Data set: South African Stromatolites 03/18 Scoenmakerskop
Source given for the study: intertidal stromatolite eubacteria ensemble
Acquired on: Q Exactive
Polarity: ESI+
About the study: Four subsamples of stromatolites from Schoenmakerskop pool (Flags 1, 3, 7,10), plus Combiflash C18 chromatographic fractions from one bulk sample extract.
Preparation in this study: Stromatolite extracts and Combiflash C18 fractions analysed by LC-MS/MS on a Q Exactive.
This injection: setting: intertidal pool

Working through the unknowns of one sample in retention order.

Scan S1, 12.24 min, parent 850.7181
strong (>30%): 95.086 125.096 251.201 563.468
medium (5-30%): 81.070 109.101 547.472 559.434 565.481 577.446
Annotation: Best ion formula, uncertain: C51H96NO8+.
Peak assignments: 577.446 = C35H61O6+; 565.481 = C35H65O5+; 563.468 = C35H63O5+; 547.472 = C35H63O4+; 251.201 = C16H27O2+; 125.096 = C8H13O+; 109.101 = C8H13+; 95.086 = C7H11+; 81.070 = C6H9+

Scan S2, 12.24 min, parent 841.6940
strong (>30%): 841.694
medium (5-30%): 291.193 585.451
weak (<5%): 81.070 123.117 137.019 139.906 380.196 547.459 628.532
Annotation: Best ion formula, uncertain: C51H94NaO7+.
Peak assignments: 841.694 = precursor; 585.451 = C35H62NaO5+; 547.459 = C31H63O7+; 291.193 = C16H28NaO3+; 123.117 = C9H15+; 81.070 = C6H9+

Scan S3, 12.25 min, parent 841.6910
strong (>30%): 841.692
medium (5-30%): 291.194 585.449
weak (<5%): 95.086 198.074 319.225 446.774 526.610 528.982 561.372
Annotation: Best ion formula, uncertain: C51H94NaO7+.
Peak assignments: 841.692 = precursor; 585.449 = C35H62NaO5+; 319.225 = C18H32NaO3+; 291.194 = C16H28NaO3+; 95.086 = C7H11+

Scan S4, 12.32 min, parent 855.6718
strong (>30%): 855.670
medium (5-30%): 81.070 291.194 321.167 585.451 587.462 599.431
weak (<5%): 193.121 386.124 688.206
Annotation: Best ion formula, uncertain: C51H92NaO8+.
Peak assignments: 855.670 = precursor; 599.431 = C35H60NaO6+; 321.167 = C16H26NaO5+; 291.194 = C16H28NaO3+; 81.070 = C6H9+

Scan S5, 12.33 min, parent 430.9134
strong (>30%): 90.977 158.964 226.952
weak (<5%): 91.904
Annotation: Likely salt cluster ion: C6H6O12Na7+.

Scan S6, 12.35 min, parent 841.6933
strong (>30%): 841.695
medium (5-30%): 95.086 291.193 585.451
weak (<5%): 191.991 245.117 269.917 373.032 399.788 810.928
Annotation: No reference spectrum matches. Formula: undetermined. By mass alone: 95.086 C7H11+.

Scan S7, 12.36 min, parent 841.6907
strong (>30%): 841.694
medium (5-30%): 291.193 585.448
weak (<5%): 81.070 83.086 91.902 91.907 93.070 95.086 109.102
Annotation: Best ion formula, uncertain: C51H94NaO7+.
Peak assignments: 841.694 = precursor; 585.448 = C35H62NaO5+; 291.193 = C16H28NaO3+; 109.102 = C8H13+; 95.086 = C7H11+; 93.070 = C7H9+; 83.086 = C6H11+; 81.070 = C6H9+

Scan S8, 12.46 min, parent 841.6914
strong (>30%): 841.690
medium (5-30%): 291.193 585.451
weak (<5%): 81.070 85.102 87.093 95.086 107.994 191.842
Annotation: Best ion formula, uncertain: C51H94NaO7+.
Peak assignments: 841.690 = precursor; 585.451 = C35H62NaO5+; 291.193 = C16H28NaO3+; 95.086 = C7H11+; 85.102 = C6H13+; 81.070 = C6H9+

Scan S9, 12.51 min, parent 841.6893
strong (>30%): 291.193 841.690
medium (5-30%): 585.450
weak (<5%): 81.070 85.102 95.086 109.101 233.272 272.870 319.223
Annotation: Best ion formula, uncertain: C51H94NaO7+.
Peak assignments: 841.690 = precursor; 585.450 = C35H62NaO5+; 291.193 = C16H28NaO3+; 109.101 = C8H13+; 95.086 = C7H11+; 85.102 = C6H13+; 81.070 = C6H9+

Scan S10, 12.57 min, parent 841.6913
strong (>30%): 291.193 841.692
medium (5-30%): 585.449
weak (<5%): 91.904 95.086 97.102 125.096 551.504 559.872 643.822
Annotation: Best ion formula, uncertain: C51H94NaO7+.
Peak assignments: 841.692 = precursor; 585.449 = C35H62NaO5+; 291.193 = C16H28NaO3+; 125.096 = C8H13O+; 97.102 = C7H13+; 95.086 = C7H11+

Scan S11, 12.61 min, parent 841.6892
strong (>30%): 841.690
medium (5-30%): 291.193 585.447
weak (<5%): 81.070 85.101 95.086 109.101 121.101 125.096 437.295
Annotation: Best ion formula, uncertain: C51H94NaO7+.
Peak assignments: 841.690 = precursor; 585.447 = C35H62NaO5+; 291.193 = C16H28NaO3+; 125.096 = C8H13O+; 121.101 = C9H13+; 109.101 = C8H13+; 95.086 = C7H11+; 85.101 = C6H13+; 81.070 = C6H9+

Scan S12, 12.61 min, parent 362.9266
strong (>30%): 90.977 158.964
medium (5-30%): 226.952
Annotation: Likely salt cluster ion: C5H5O10Na6+.

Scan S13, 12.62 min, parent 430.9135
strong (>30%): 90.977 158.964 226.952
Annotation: Likely salt cluster ion: C6H6O12Na7+.

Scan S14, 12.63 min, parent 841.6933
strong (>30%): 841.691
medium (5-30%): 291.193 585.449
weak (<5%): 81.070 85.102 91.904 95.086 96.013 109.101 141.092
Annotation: Best ion formula, uncertain: C51H94NaO7+.
Peak assignments: 841.691 = precursor; 585.449 = C35H62NaO5+; 291.193 = C16H28NaO3+; 141.092 = C8H13O2+; 109.101 = C8H13+; 95.086 = C7H11+; 85.102 = C6H13+; 81.070 = C6H9+

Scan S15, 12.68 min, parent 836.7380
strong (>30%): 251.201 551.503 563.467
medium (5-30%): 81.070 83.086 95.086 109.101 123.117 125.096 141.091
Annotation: Best ion formula, uncertain: C51H98NO7+.
Peak assignments: 563.467 = C35H63O5+; 551.503 = C35H67O4+; 251.201 = C16H27O2+; 141.091 = C8H13O2+; 125.096 = C8H13O+; 123.117 = C9H15+; 109.101 = C8H13+; 95.086 = C7H11+; 83.086 = C6H11+; 81.070 = C6H9+
